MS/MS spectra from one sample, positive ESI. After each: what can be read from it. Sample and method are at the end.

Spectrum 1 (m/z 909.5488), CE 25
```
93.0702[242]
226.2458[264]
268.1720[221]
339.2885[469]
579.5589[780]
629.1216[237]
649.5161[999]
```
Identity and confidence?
Tentative composition C49H82O13P+. Another ion of the same compound would help confirm this. Retention 418 s.

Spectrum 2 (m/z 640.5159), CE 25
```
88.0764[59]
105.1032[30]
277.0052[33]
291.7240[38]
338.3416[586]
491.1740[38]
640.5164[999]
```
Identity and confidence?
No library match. No formula scored well. By mass alone: 105.1032 C4H13N2O+, 88.0764 C4H10NO+. Retention 421 s.

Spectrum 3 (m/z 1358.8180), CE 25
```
84.0451[35]
97.0291[18]
126.0554[142] (C6H8NO2+)
138.0551[94] (C7H8NO2+)
144.0657[92] (C6H10NO3+)
163.9876[14]
164.1783[14]
168.0657[64] (C8H10NO3+)
178.9650[13]
186.0763[359] (C8H12NO4+)
188.8233[12]
204.0869[999] (C8H14NO5+)
216.8157[13]
222.0963[15]
274.0925[155] (C11H16NO7+)
284.2942[33]
292.1029[81]
366.1399[82]
522.5256[267]
540.5351[213]
890.9114[17]
```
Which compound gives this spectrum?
Tentatively GM2 d18:0/16:0, CCCCCCCCCCCCCCCC(=O)NC(COC1OC(CO)C(OC2OC(CO)C(OC3OC(CO)C(O)C(O)C3NC(C)=O)C(OC3(C(=O)O)CC(O)C(NC(C)=O)C(C(O)C(O)CO)O3)C2O)C(O)C1O)C(O)CCCCCCCCCCCCCCC or a related isomer (C65H119N3O26, [M+H]+). Retention 418 s.
Candidates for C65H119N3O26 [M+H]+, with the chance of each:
GM2 d18:0/16:0, CCCCCCCCCCCCCCCC(=O)NC(COC1OC(CO)C(OC2OC(CO)C(OC3OC(CO)C(O)C(O)C3NC(C)=O)C(OC3(C(=O)O)CC(O)C(NC(C)=O)C(C(O)C(O)CO)O3)C2O)C(O)C1O)C(O)CCCCCCCCCCCCCCC: 0.15
other: 0.85

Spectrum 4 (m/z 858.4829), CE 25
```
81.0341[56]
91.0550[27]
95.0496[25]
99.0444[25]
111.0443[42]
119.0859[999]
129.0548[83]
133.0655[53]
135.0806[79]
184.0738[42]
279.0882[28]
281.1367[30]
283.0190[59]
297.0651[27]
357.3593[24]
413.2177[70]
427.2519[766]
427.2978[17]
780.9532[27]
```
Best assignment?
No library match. No formula scored well. By mass alone: 119.0859 C9H11+, 81.0341 C5H5O+. Retention 440 s.

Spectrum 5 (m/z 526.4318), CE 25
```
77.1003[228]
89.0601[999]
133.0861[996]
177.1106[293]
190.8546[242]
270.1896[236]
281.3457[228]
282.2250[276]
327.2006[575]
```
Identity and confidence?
Tentative composition C27H60NO8+. This scan alone may not settle the call. Retention 445 s.

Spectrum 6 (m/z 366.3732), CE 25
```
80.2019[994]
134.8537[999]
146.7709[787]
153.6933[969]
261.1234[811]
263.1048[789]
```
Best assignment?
Tentative composition C24H48NO+. This scan alone may not settle the call. Some main peaks are unassigned, so the spectrum may be mixed. Retention 416 s.

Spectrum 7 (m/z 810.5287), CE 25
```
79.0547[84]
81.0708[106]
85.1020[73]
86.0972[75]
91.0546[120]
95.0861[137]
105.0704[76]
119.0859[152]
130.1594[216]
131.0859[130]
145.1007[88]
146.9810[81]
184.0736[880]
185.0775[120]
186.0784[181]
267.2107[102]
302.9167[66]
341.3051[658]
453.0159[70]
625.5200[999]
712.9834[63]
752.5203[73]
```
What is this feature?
The ion is C44H77NO10P+. Retention 463 s.

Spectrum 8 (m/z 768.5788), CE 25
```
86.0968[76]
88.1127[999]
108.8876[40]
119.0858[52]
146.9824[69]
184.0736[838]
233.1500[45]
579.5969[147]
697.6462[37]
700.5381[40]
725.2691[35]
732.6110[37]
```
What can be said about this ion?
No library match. No formula scored well. By mass alone: 119.0858 C9H11+, 88.1127 C5H14N+, 86.0968 C5H12N+. Retention 439 s.

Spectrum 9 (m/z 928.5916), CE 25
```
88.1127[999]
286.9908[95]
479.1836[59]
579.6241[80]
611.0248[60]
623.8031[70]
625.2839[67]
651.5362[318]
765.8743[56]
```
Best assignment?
Tentative composition C49H87NO13P+. Retention 437 s.

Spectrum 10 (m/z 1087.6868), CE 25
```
120.8553[44]
137.0610[14] (C8H9O2+)
595.6626[12]
647.0388[14]
884.6117[77] (C46H87NNaO13+)
1087.6877[999] (C54H100N2NaO18+ (precursor))
```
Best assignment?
Tentative composition C54H100N2NaO18+. Another ion of the same compound would help confirm this. Retention 464 s.

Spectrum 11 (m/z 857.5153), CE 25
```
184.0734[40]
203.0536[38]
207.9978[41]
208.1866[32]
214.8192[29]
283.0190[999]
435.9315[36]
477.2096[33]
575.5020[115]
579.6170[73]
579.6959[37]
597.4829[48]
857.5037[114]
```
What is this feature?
The ion is C43H79NaO13P+. Retention 428 s.

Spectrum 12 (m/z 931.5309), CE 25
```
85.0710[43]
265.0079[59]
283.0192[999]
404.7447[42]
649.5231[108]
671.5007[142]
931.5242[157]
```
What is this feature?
The ion is C49H81NaO13P+. Retention 416 s.

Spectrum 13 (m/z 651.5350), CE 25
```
79.0550[161] (C6H7+)
81.0707[312] (C6H9+)
83.0862[189] (C6H11+)
91.0550[187] (C7H7+)
93.0704[288] (C7H9+)
95.0861[434] (C7H11+)
97.1019[119] (C7H13+)
105.0704[112] (C8H9+)
107.0863[113] (C8H11+)
109.1017[131] (C8H13+)
117.0704[103] (C9H9+)
119.0861[149] (C9H11+)
121.1019[238] (C9H13+)
131.0858[157] (C10H11+)
133.1015[86] (C10H13+)
135.1170[165] (C10H15+)
145.1017[157] (C11H13+)
149.1328[72] (C11H17+)
159.1169[102] (C12H15+)
227.2016[70] (C14H27O2+)
265.2524[95]
651.5353[999] (C43H71O4+ (precursor))
```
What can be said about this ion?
Ion C43H71O4+, likely [M+H-H2O]+ of C43H72O5; structure open. Retention 437 s.

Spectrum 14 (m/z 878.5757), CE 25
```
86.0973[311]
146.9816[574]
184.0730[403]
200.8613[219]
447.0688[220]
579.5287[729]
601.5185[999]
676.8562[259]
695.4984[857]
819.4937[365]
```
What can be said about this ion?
Tentative composition C45H85NO13P+. Retention 455 s.

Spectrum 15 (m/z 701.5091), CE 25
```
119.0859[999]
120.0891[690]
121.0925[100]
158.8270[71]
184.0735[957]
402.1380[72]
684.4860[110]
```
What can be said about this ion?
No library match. No formula scored well. Mass differences fit NH3 to 684.4860. By mass alone: 119.0859 C9H11+. Retention 464 s.

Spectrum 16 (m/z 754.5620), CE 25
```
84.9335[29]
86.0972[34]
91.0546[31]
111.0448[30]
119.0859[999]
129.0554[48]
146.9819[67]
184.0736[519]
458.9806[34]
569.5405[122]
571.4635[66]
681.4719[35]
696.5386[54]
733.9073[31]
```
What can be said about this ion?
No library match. Ranked ion formulas (unconfirmed): C46H76NO7+ (72% of fragment height). Top candidate: [M+H]+ of C46H75NO7. If C46H76NO7+: fragment formulas: 129.0554 C6H9O3+, 119.0859 C9H11+. Retention 464 s.

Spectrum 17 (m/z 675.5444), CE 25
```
91.1366[31]
97.4802[34]
97.4860[27]
98.3415[29]
184.0735[999] (C5H15NO4P+)
579.6215[80]
```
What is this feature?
Ion C37H76N2O6P+, likely [M+H]+ of C37H75N2O6P; structure open. This scan alone may not settle the call. Retention 429 s.

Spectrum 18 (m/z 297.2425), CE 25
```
81.0707[153] (C6H9+)
83.0864[164] (C6H11+)
85.1018[116] (C6H13+)
95.0862[268] (C7H11+)
97.0651[126] (C6H9O+)
107.0858[138] (C8H11+)
121.1016[279] (C9H13+)
141.1275[199] (C9H17O+)
151.1475[112]
169.1588[152] (C11H21O+)
195.2352[104]
243.2113[182] (C18H27+)
261.2218[288] (C18H29O+)
279.2312[999]
297.2405[135] (C18H33O3+ (precursor))
```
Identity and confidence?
The ion is C18H33O3+. Retention 419 s.

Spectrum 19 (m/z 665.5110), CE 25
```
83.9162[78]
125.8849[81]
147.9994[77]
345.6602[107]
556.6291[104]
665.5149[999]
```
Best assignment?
Reads as inorganic or metal-containing ion. Retention 434 s.

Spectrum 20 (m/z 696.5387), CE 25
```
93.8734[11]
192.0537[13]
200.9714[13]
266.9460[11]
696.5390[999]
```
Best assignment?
Reads as inorganic or metal-containing ion. Retention 465 s.

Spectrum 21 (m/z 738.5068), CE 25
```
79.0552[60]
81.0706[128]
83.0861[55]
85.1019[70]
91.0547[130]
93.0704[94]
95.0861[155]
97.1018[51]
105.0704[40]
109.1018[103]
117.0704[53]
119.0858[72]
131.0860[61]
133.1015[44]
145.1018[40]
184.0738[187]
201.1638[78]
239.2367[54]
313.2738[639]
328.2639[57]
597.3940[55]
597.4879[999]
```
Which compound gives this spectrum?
The ion is C41H73NO8P+. Retention 472 s.

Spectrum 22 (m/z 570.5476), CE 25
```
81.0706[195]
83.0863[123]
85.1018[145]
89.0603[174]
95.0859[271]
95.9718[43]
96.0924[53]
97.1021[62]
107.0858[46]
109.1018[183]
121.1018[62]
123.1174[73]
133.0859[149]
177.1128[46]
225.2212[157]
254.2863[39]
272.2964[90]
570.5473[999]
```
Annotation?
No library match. No formula scored well. By mass alone: 123.1174 C9H15+, 121.1018 C9H13+, 109.1018 C8H13+, 107.0858 C8H11+, 97.1021 C7H13+, 95.0859 C7H11+, 89.0603 C4H9O2+, 85.1018 C6H13+, 83.0863 C6H11+, 81.0706 C6H9+. Often a marker: 89.0603 (polyethylene glycol unit); isomers are possible. Retention 448 s.

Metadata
Species: Homo sapiens
Instrument: Thermo Q Exactive Orbitrap
Genotype: STBD1 knockdown (shSTBD1)
Strain: RCC4
Material: renal cancer cells
Method: positive ion mode
Extract: methanol-chloroform lipid extraction
Medium: DMEM with 10% fetal bovine serum
Data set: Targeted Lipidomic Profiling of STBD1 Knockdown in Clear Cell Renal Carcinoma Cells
